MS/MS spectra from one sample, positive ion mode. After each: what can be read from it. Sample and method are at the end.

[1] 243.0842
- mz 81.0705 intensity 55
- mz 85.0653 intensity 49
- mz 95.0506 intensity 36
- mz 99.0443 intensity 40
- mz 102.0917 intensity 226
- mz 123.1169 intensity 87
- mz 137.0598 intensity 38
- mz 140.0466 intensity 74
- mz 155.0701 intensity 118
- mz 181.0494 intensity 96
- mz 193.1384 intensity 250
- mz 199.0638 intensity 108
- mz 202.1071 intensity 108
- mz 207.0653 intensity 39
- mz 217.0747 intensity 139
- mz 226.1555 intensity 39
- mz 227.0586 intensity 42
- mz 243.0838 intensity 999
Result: Composition C9H16NaO6+; not identified further. Another ion of the same compound would help confirm this. Retention 1.1 min.

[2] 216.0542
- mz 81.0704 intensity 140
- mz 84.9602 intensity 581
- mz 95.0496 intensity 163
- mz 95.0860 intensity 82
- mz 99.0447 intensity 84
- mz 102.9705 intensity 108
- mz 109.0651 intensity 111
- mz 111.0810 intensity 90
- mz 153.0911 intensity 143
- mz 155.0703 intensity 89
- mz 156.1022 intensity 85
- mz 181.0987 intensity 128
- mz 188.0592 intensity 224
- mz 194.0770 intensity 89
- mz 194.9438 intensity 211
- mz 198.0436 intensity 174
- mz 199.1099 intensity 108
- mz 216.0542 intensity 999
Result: Precursor loses H2O to 198.0436, CO to 188.0592. Low-mass fragments fit 155.0703 C8H11O3+, 111.0810 C7H11O+, 109.0651 C7H9O+, 99.0447 C5H7O2+, 95.0496 C6H7O+, 81.0704 C6H9+. No confident formula. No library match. Retention 1.1 min.

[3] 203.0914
- mz 83.0497 intensity 225 C5H7O+
- mz 101.0601 intensity 595 C5H9O2+
- mz 102.0634 intensity 34
- mz 111.0443 intensity 742 C6H7O2+ (C3H8O3 lost)
- mz 112.0476 intensity 57
- mz 118.0653 intensity 59
- mz 123.0806 intensity 55
- mz 129.0547 intensity 553 C6H9O3+ (C3H6O2 lost)
- mz 130.0576 intensity 41
- mz 132.0809 intensity 39
- mz 144.0807 intensity 101
- mz 146.0600 intensity 632
- mz 147.0651 intensity 178
- mz 157.0857 intensity 43 C8H13O3+ (CH2O2 lost)
- mz 159.0916 intensity 77
- mz 170.0600 intensity 35
- mz 188.0705 intensity 999
- mz 203.0912 intensity 456 precursor
Result: Tentative composition C9H15O5+. Retention 1.1 min.

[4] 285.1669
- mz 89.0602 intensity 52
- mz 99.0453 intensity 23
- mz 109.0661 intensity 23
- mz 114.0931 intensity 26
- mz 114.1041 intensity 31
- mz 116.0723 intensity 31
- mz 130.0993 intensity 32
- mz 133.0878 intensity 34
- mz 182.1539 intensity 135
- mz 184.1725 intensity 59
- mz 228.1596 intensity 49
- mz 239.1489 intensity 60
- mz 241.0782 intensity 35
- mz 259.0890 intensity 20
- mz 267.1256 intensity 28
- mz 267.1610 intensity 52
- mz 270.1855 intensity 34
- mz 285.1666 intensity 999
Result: Low-mass fragments fit 89.0602 C4H9O2+. No confident formula. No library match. Retention 1.1 min.

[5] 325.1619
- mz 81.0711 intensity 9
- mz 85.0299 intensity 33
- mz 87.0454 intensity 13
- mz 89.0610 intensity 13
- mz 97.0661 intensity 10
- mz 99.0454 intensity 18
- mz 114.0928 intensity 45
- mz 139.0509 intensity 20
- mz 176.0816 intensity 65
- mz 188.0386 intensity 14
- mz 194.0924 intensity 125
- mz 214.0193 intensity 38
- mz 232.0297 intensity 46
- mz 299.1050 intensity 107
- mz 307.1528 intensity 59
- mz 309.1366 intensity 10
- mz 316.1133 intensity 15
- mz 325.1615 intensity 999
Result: Tentative composition C15H26NaO6+. This scan alone may not settle the call. Retention 1.1 min.

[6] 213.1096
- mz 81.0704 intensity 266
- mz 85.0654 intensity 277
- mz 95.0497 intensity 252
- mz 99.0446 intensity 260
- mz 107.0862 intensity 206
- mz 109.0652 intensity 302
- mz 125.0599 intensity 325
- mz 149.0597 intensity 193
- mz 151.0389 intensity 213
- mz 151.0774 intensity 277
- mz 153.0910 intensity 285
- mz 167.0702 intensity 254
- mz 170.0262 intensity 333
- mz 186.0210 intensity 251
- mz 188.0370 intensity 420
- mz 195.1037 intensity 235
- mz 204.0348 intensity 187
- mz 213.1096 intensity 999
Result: Tentative composition C9H18NaO4+. Much of the strong signal is not assigned to this ion. Retention 1.1 min.

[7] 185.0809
- mz 81.0705 intensity 374 C6H9+
- mz 85.0653 intensity 613 C5H9O+
- mz 95.0870 intensity 336
- mz 97.0652 intensity 351 C6H9O+ (C3H4O3 lost)
- mz 107.0858 intensity 356 C8H11+ (CH2O4 lost)
- mz 109.0651 intensity 727 C7H9O+ (C2H4O3 lost)
- mz 111.0808 intensity 442 C7H11O+ (C2H2O3 lost)
- mz 121.0650 intensity 359 C8H9O+ (CH2O2 + H2O lost)
- mz 123.0806 intensity 461
- mz 125.0599 intensity 870 C7H9O2+ (C2H4O2 lost)
- mz 128.1071 intensity 999
- mz 139.0753 intensity 346 C8H11O2+ (CH2O2 lost)
- mz 149.0597 intensity 289 C9H9O2+ (2 H2O lost)
- mz 151.0753 intensity 418
- mz 153.0547 intensity 344 C8H9O3+ (CH4O lost)
- mz 167.0726 intensity 290
- mz 167.1067 intensity 350
- mz 185.0809 intensity 343 precursor
Result: Ion C9H13O4+, likely [M+H]+ of C9H12O4; structure open. Retention 1.1 min.

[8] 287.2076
- mz 99.0455 intensity 58
- mz 114.1029 intensity 119 C5H12N3+
- mz 116.0710 intensity 74 C5H10NO2+
- mz 127.0409 intensity 53
- mz 130.0993 intensity 170
- mz 135.0458 intensity 67
- mz 158.0947 intensity 109
- mz 182.1539 intensity 573 C11H20NO+
- mz 183.1572 intensity 86
- mz 184.1723 intensity 235
- mz 189.1266 intensity 68 C11H15N3+•
- mz 212.0737 intensity 57
- mz 228.1593 intensity 160 C12H22NO3+ (CH5N3 lost)
- mz 230.0808 intensity 119
- mz 252.1707 intensity 72 C13H22N3O2+ (H2O + NH3 lost)
- mz 270.1808 intensity 91 C13H24N3O3+ (NH3 lost)
- mz 271.1234 intensity 87
- mz 287.2074 intensity 999 precursor
Result: Tentative composition C13H27N4O3+. Retention 1.2 min.

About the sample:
Listed for the study as a whole: Homo sapiens, environmental samples
MS platform: Orbitrap (Q-Exactive)
Preparation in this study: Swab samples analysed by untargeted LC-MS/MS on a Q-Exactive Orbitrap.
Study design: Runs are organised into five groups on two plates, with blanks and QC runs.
Material: swab
MassIVE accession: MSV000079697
